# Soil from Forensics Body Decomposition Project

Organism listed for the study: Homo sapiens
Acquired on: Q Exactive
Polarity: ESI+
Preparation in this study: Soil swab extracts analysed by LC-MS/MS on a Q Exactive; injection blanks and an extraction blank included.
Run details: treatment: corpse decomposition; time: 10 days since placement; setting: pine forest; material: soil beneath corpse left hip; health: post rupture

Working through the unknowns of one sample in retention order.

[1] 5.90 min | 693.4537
strong (>30%): 693.4540 [C37H66NaO10+ precursor]
medium (5-30%): 125.0962 [C8H13O+] 211.0939 [C9H16NaO4+] 227.1274 [C12H19O4+] 311.2943 [C20H39O2+] 437.2141 [C21H34NaO8+] 505.3493 [C28H50NaO6+] 506.3532
weak (<5%): 83.0861 [C6H11+] 95.0860 [C7H11+] 97.1026 109.1016 [C8H13+] 171.0142 [C3H7O8+] 189.1121 [C9H17O4+]
-> Best ion formula, uncertain: C37H66NaO10+.

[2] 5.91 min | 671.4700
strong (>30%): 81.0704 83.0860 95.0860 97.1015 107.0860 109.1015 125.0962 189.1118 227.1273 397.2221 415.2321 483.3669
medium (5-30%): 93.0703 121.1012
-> Low-mass fragments fit 121.1012 C9H13+, 109.1015 C8H13+, 107.0860 C8H11+, 97.1015 C7H13+, 95.0860 C7H11+, 93.0703 C7H9+, 83.0860 C6H11+, 81.0704 C6H9+. Formula candidates: C37H67O10+ 0.15; C35H68NaO10+ 0.13. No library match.

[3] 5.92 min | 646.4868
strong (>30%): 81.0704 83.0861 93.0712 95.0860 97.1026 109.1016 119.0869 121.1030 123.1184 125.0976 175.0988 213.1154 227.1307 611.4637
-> Low-mass fragments fit 109.1016 C8H13+, 95.0860 C7H11+, 83.0861 C6H11+, 81.0704 C6H9+. Formula: undetermined. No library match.
